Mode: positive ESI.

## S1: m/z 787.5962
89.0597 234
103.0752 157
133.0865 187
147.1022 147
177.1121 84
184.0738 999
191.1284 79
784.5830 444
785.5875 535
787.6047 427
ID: Low-mass fragments fit 89.0597 C4H9O2+. The spectrum may be mixed. Retention time: 5.4 min. Collision energy 20.

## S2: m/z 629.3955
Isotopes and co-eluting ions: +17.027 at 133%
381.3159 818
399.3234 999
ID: Ion formula probably C33H57O11+. Another ion of the same compound would help confirm this. Retention time: 5.8 min. Collision energy 20.
Annotated peaks: 399.3234 = C27H43O2+

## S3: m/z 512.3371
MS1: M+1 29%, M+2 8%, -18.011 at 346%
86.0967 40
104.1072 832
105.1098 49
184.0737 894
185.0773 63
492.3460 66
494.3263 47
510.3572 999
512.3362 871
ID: Composition C24H51NO8P+; not identified further. Retention time: 5.7 min. Collision energy 20.
Annotated peaks: 512.3362 = C24H51NO8P+ (precursor); 494.3263 = C24H49NO7P+ (H2O lost); 184.0737 = C5H15NO4P+; 104.1072 = C5H14NO+; 86.0967 = C5H12N+

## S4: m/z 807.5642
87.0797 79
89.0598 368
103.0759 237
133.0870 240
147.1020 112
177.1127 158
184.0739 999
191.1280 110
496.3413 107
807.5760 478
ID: Low-mass fragments fit 89.0598 C4H9O2+. The spectrum may be mixed. Retention time: 5.4 min. Collision energy 20.

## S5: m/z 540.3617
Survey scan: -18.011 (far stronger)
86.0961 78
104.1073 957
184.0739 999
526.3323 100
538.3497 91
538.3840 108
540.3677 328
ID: Likely formula C26H54NO8P ([M+H]+, ion C26H55NO8P+). Class: Glycerophospholipids. Retention time: 5.7 min. Collision energy 20.
Annotated peaks: 540.3677 = C26H55NO8P+ (precursor); 184.0739 = C5H15NO4P+; 104.1073 = C5H14NO+; 86.0961 = C5H12N+

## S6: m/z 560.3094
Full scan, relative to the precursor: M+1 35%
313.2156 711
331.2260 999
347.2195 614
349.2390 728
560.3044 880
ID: Likely formula C27H42O11 ([M+NH4]+, ion C27H46NO11+). A better scan would help confirm this. Retention time: 5.8 min. Collision energy 20.
Annotated peaks: 560.3044 = C27H46NO11+ (precursor); 349.2390 = C21H33O4+; 347.2195 = C21H31O4+; 331.2260 = C21H31O3+

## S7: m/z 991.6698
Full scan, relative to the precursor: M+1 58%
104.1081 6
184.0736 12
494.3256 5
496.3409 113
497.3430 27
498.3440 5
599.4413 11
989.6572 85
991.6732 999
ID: Likely the lipid LPC 16:0 (C24H50NO7P, [2M+H]+). Another ion of the same compound would help confirm this. Retention time: 5.6 min. Collision energy 20.
Annotated peaks: 991.6732 = C48H101N2O14P2+ (precursor); 184.0736 = C5H15NO4P+; 104.1081 = C5H14NO+

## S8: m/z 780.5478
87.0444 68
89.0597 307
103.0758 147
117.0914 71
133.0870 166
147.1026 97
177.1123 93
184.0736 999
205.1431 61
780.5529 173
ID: Ion formula probably C42H80NNaO8P+. Another ion of the same compound would help confirm this. The spectrum may be mixed. Retention time: 5.5 min. Collision energy 20.
Annotated peaks: 780.5529 = C42H80NNaO8P+ (precursor); 205.1431 = C10H21O4+; 147.1026 = C7H15O3+; 117.0914 = C6H13O2+; 103.0758 = C5H11O2+; 87.0444 = C4H7O2+

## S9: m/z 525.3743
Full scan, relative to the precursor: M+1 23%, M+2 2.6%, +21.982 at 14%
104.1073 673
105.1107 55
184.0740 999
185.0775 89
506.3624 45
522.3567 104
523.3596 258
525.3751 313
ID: Composition C26H55NO7P+; not identified further. What was isolated is the M+1 isotope of that ion. Retention time: 5.6 min. Collision energy 20.

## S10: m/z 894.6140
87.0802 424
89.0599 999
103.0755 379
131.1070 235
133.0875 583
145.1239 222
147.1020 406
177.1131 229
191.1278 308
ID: Low-mass fragments fit 145.1239 C8H17O2+, 89.0599 C4H9O2+. The spectrum may be mixed. Retention time: 5.5 min. Collision energy 20.

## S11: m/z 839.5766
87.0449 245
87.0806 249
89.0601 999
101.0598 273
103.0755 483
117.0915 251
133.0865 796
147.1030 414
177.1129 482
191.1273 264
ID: Low-mass fragments fit 89.0601 C4H9O2+, 87.0449 C4H7O2+. The spectrum may be mixed. Retention time: 5.4 min. Collision energy 20.

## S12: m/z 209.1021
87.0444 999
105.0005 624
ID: Composition C8H17O6+; not identified further. A better scan would help confirm this. Retention time: 5.5 min. Collision energy 20.
Annotated peaks: 87.0444 = C4H7O2+

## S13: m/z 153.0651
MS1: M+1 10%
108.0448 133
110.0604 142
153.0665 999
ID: Composition C7H9N2O2+; not identified further. Retention time: 5.7 min. Collision energy 20.
Annotated peaks: 153.0665 = C7H9N2O2+ (precursor); 110.0604 = C6H8NO+ (HNCO lost); 108.0448 = C6H6NO+ (CH3NO lost)
Chance of each structure for C7H8N2O2 [M+H]+: 0.11 N1-Methyl-2-pyridone-5-carboxamide, Cn1cc(C(N)=O)ccc1=O; 0.89 none of these

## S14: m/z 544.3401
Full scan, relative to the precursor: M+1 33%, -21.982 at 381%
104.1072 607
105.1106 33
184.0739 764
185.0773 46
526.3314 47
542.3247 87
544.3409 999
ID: Likely the lipid LPC 20:4 (C28H50NO7P, [M+H]+). Retention time: 5.6 min. Collision energy 20.
Annotated peaks: 544.3409 = C28H51NO7P+ (precursor); 526.3314 = C28H49NO6P+ (H2O lost); 184.0739 = C5H15NO4P+; 104.1072 = C5H14NO+

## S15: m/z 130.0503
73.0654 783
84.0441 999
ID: Composition C5H8NO3+; not identified further. Possibly formed in the source. Retention time: 5.6 min. Collision energy 20.
Annotated peaks: 84.0441 = C4H6NO+ (CH2O2 lost)

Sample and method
Sample origin: Homo sapiens
Instrument: Bruker Impact II QqTOF
Preparation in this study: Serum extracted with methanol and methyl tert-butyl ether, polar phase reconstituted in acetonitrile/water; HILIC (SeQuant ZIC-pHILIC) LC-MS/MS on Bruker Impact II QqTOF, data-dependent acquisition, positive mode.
Sample metadata: material: serum; method: HILIC; SeQuant ZIC-pHILIC Column; Bruker Impact II QqTOF; clinical group: compensated NAFLD-related cirrhosis; chromatography: HILIC; SeQuant ZIC-pHILIC Column
Project: Cirrhosis-related metabolomics study
